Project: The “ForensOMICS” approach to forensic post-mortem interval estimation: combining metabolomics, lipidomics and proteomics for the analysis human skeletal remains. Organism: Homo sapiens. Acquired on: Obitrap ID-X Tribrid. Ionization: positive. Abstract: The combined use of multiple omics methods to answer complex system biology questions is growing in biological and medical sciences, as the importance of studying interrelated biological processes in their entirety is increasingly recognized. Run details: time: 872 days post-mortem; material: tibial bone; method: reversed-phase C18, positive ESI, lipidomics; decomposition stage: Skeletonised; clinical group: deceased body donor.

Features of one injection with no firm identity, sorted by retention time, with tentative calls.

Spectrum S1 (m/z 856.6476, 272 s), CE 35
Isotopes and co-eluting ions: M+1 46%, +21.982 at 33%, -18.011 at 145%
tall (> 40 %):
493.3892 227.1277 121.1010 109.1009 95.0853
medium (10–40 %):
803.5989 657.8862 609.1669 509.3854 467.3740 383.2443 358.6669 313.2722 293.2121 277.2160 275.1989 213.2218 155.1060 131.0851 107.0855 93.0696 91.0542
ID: Low-mass fragments fit 131.0851 C10H11+, 109.1009 C8H13+, 107.0855 C8H11+, 95.0853 C7H11+, 93.0696 C7H9+, 91.0542 C7H7+. Commonly read as 91.0542 (benzyl or tropylium), though other structures fit. No confident formula. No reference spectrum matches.

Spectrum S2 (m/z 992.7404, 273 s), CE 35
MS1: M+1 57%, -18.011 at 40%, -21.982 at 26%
tall (> 40 %):
615.4949 [C39H67O5+] 293.2108 [C18H29O3+] 277.2162 [C18H29O2+] 121.1010 109.1010 [C8H13+] 105.0696 [C8H9+]
medium (10–40 %):
847.0867 629.4777 [C39H65O6+] 613.4827 [C39H65O5+] 607.8989 536.1806 493.3882 [C30H53O5+] 397.4338 371.3900 223.8678 171.1161 [C13H15+] 165.1275 [C11H17O+] 161.1324 [C12H17+] 145.1011 [C11H13+] 133.0860 131.0846 [C10H11+] 119.0853 [C9H11+]
ID: C57H102NO12+; most likely C57H98O12 as [M+NH4]+. No structure assigned. This scan alone may not settle the call.

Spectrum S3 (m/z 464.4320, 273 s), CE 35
tall (> 40 %):
149.0231 85.1010 [C6H13+] 71.0854 [C5H11+]
medium (10–40 %):
133.0856 89.0595
short (≤ 10 %):
447.4044 [C26H55O5+] 445.8825 383.6892 375.0114 293.1746 195.1229 [C8H19O5+] 191.0707 113.9027 102.0673 99.0329 87.0437 73.0282 [C3H5O2+] 68.0686
ID: Tentative composition C26H58NO5+. This scan alone may not settle the call. The spectrum may be mixed.

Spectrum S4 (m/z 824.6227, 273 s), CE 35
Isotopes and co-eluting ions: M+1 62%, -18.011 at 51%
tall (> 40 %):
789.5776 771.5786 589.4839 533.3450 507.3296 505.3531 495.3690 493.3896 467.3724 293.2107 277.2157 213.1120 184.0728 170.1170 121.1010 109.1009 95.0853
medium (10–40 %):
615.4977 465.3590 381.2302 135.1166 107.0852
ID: Low-mass fragments fit 109.1009 C8H13+, 107.0852 C8H11+, 95.0853 C7H11+. No confident formula. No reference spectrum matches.

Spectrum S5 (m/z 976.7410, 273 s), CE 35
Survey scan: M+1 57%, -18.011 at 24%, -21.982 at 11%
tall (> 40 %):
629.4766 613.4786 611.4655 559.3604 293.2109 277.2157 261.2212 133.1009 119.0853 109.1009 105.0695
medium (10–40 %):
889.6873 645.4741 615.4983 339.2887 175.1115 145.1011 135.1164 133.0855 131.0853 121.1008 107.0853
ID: Low-mass fragments fit 145.1011 C11H13+, 131.0853 C10H11+, 119.0853 C9H11+, 109.1009 C8H13+, 107.0853 C8H11+, 105.0695 C8H9+. No confident formula. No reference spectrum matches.

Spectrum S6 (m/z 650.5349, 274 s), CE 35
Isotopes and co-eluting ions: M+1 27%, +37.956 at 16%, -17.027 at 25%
tall (> 40 %):
587.4666 [C37H63O5+]
medium (10–40 %):
632.4959 351.2529 [C21H35O4+] 311.2577 [C19H35O3+] 277.2158 [C18H29O2+] 179.1427 [C12H19O+] 81.0696 [C6H9+]
short (≤ 10 %):
615.5014 339.2892 [C21H39O3+] 337.2728 [C21H37O3+] 335.2589 [C21H35O3+] 294.2136 293.2108 [C18H29O3+] 184.0728 149.1319 [C11H17+] 135.1169 121.1010 107.0854 [C8H11+] 95.0853 [C7H11+] 93.0696 [C7H9+] 89.0596 79.0540 [C6H7+]
ID: C39H72NO6+; most likely C39H68O6 as [M+NH4]+. No structure assigned. Class: Glycerolipids.

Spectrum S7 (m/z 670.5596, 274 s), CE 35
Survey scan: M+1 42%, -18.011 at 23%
tall (> 40 %):
617.5100 [C39H69O5+] 535.4257 495.3947 339.2891 [C21H39O3+] 89.0595 81.0698 [C6H9+]
medium (10–40 %):
589.4828 [C37H65O5+] 534.4235 467.3729 [C28H51O5+] 353.2683 [C21H37O4+] 351.2535 [C21H35O4+] 341.2968 340.2931 313.2740 [C19H37O3+] 269.1746 [C15H25O4+] 135.1166 133.1014 133.0856 119.0853 [C9H11+] 109.1011 [C8H13+] 95.0853 [C7H11+] 79.0541 [C6H7+]
ID: Tentative composition C39H76NO7+. This scan alone may not settle the call.

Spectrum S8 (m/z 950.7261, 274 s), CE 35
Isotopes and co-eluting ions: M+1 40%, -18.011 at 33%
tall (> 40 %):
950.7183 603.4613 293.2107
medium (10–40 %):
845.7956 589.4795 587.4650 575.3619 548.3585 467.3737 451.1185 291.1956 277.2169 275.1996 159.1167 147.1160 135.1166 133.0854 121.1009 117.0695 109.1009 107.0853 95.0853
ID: C48H102NO16+; most likely C48H98O16 as [M+NH4]+. No structure assigned. What was isolated is the M+2 isotope of that ion.

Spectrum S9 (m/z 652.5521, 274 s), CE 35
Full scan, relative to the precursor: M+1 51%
tall (> 40 %):
589.4760 571.4710 [C37H63O4+] 335.2576 [C21H35O3+] 311.2583 [C19H35O3+] 133.0856 89.0595
medium (10–40 %):
261.2209 [C18H29O+] 243.2113 [C18H27+] 210.2135 177.1111 135.1168 95.0855 [C7H11+] 93.0700 [C7H9+] 91.9303 87.0436 [C4H7O2+] 86.8687 81.0698 [C6H9+]
ID: Tentative composition C39H74NO6+.

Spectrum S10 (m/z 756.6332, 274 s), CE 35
tall (> 40 %):
533.4199 177.1120 133.0856 89.0595
medium (10–40 %):
615.4974 493.3897 351.2531 [C21H35O4+] 339.2894 [C21H39O3+] 229.1429 [C12H21O4+] 227.1278 [C12H19O4+] 221.1387 117.0907 [C6H13O2+] 90.0629 87.0439 [C4H7O2+] 85.1010 [C6H13+]
short (≤ 10 %):
648.3937 573.4882 519.8654 134.0890 109.1010 [C8H13+] 97.1010 [C7H13+] 95.0855 [C7H11+]
ID: Tentative composition C44H86NO8+. This scan alone may not settle the call. The spectrum may be mixed.

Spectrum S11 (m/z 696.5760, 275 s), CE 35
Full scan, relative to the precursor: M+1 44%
tall (> 40 %):
696.5766 [C41H78NO7+ (precursor)] 615.4985 [C39H67O5+] 533.4180 493.3882 [C30H53O5+] 339.2897 [C21H39O3+] 89.0594
medium (10–40 %):
550.1340 550.0826 482.7856 423.2742 384.9342 351.2542 [C24H33NO+•] 315.7615 277.2149 [C18H29O2+] 197.1077 183.8112 133.0856 118.0941 112.0423 95.9349 87.0438 [C4H7O2+] 80.0118
ID: Tentative composition C41H78NO7+. This scan alone may not settle the call.

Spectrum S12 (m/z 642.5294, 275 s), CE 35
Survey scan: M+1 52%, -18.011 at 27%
tall (> 40 %):
507.4044 467.3732 [C28H51O5+] 313.2737 [C19H37O3+]
medium (10–40 %):
607.4875 589.4825 [C37H65O5+] 351.2531 [C21H35O4+] 277.2164 [C18H29O2+] 229.1435 [C12H21O4+] 133.0859 109.1011 [C8H13+] 95.0855 [C7H11+] 89.0597 81.0699 [C6H9+]
short (≤ 10 %):
294.2141 227.1280 [C12H19O4+] 177.1121 149.1325 [C11H17+] 103.0389 [C4H7O3+] 97.1012 [C7H13+] 93.0699 [C7H9+] 85.1012 [C6H13+] 83.0854 [C6H11+]
ID: Tentative composition C37H72NO7+.

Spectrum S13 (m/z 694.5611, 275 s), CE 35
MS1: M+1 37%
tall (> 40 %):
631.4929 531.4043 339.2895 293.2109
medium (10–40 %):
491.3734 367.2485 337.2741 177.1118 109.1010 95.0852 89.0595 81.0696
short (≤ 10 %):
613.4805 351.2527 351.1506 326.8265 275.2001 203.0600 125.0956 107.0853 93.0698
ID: Low-mass fragments fit 109.1010 C8H13+, 107.0853 C8H11+, 95.0852 C7H11+, 93.0698 C7H9+, 89.0595 C4H9O2+, 81.0696 C6H9+. No confident formula. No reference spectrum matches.

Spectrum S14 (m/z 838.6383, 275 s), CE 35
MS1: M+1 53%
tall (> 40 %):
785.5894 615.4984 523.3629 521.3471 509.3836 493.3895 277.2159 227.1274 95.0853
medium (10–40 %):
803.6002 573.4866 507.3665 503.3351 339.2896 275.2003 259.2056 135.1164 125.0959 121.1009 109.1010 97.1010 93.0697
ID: Neutral losses: H2O + NH3 to 803.6002. Low-mass fragments fit 125.0959 C8H13O+, 109.1010 C8H13+, 97.1010 C7H13+, 95.0853 C7H11+, 93.0697 C7H9+. No confident formula. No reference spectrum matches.

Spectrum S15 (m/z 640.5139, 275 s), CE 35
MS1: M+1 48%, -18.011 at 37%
tall (> 40 %):
605.4772 [C37H65O6+] 293.2108 [C18H29O3+]
medium (10–40 %):
465.3576 [C28H49O5+] 367.2484 [C21H35O5+] 313.2733 [C19H37O3+] 89.0594
short (≤ 10 %):
623.5089 571.4706 311.2579 [C19H35O3+] 275.1998 177.1120 133.0856 125.0960 109.1009 [C8H13+] 107.0853 99.0802 97.1010 [C7H13+] 95.0853 [C7H11+] 93.0696 83.0852 [C6H11+] 81.0696 [C6H9+] 79.0540
ID: C37H70NO7+; most likely C37H66O7 as [M+NH4]+. No structure assigned.

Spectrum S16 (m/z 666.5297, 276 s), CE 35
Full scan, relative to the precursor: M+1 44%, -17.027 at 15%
tall (> 40 %):
631.4927 [C39H67O6+] 339.2893 [C21H39O3+] 293.2108 [C18H29O3+]
medium (10–40 %):
531.4036 491.3733 [C30H51O5+] 367.2483 [C21H35O5+] 337.2729 [C21H37O3+] 95.0853 [C7H11+] 81.0696 [C6H9+]
short (≤ 10 %):
615.4966 597.4902 275.1994 [C18H27O2+] 177.1120 149.1323 [C11H17+] 135.1165 133.0858 121.1009 109.1008 [C8H13+] 107.0852 [C8H11+] 93.0696 [C7H9+] 89.0594 83.0853 [C6H11+]
ID: C39H72NO7+; most likely C39H68O7 as [M+NH4]+. No structure assigned.

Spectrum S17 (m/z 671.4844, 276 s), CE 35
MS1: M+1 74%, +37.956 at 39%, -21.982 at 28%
tall (> 40 %):
671.4854 [C39H68NaO7+ (precursor)]
medium (10–40 %):
583.3969 [C34H56NaO6+]
short (≤ 10 %):
653.4745 [C39H66NaO6+] 447.0789 444.3438 434.4622 361.0165 340.2927 339.2898 [C21H39O3+] 333.2035 [C18H30NaO4+] 261.0683 237.7725 234.7491 221.1383 219.0453 177.1120 133.0857 112.8700 95.0853 [C7H11+] 89.0594 87.0438 [C4H7O2+]
ID: Tentative composition C39H68NaO7+.

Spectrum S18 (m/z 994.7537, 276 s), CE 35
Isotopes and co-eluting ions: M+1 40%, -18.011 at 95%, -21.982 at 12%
tall (> 40 %):
994.7477 [C57H104NO12+ (precursor)] 937.5397 763.5902 [C42H83O11+] 631.4906 [C39H67O6+] 613.4785 293.2108 [C18H29O3+] 278.1584 [C12H24NO6+] 277.2155 [C18H29O2+] 275.2011 [C18H27O2+] 177.1115 147.1166 [C11H15+] 133.1007 133.0856 121.1009 119.0852 [C9H11+] 109.1010 [C8H13+] 107.0853 [C8H11+]
medium (10–40 %):
765.6133 [C45H83NO8+•] 647.4938 645.4666 607.6743 [C42H87O+] 161.9485
ID: Tentative composition C57H104NO12+.

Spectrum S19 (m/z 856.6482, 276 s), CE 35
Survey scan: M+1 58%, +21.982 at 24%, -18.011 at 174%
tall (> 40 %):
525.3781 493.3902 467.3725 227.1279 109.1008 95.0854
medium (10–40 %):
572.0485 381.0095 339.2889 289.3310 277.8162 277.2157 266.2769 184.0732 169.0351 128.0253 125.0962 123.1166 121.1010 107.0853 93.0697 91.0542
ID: Low-mass fragments fit 125.0962 C8H13O+, 123.1166 C9H15+, 109.1008 C8H13+, 107.0853 C8H11+, 95.0854 C7H11+, 93.0697 C7H9+, 91.0542 C7H7+. Commonly read as 91.0542 (benzyl or tropylium), though other structures fit. No confident formula. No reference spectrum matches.

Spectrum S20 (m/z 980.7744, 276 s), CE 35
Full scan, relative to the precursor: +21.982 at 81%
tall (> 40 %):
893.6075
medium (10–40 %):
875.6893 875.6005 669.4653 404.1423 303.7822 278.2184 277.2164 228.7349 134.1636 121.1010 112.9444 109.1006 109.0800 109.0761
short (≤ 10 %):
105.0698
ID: Low-mass fragments fit 109.1006 C8H13+, 109.0761 C6H9N2+, 105.0698 C8H9+. No confident formula. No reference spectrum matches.

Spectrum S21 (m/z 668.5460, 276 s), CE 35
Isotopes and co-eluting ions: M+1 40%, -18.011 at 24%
tall (> 40 %):
533.4200 493.3891 [C30H53O5+] 339.2897 [C21H39O3+]
medium (10–40 %):
633.5048 [C39H69O6+] 615.4983 [C39H67O5+] 351.2534 [C21H35O4+] 277.2162 [C18H29O2+] 229.1435 [C12H21O4+] 149.1324 [C11H17+] 135.1168 133.0858 121.1011 109.1011 [C8H13+] 107.0854 [C8H11+] 97.1011 [C7H13+] 95.0855 [C7H11+] 93.0698 [C7H9+] 89.0596 83.0855 [C6H11+] 81.0698 [C6H9+] 79.0542 [C6H7+]
short (≤ 10 %):
293.2117 [C18H29O3+]
ID: Tentative composition C39H74NO7+. This scan alone may not settle the call.

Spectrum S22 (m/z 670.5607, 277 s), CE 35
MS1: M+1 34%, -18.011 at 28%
tall (> 40 %):
617.5110 [C39H69O5+] 535.4269 495.3959 340.2926 339.2898 [C21H39O3+] 95.0853 [C7H11+] 89.0596
medium (10–40 %):
670.5632 [C39H76NO7+ (precursor)] 607.4891 589.4807 [C37H65O5+] 534.4221 494.3923 493.3879 467.3735 [C28H51O5+] 353.2689 [C21H37O4+] 341.2966 227.1279 [C12H19O4+] 177.1118 133.0857 109.1009 [C8H13+] 83.0855 [C6H11+] 81.0697 [C6H9+]
ID: Tentative composition C39H76NO7+.
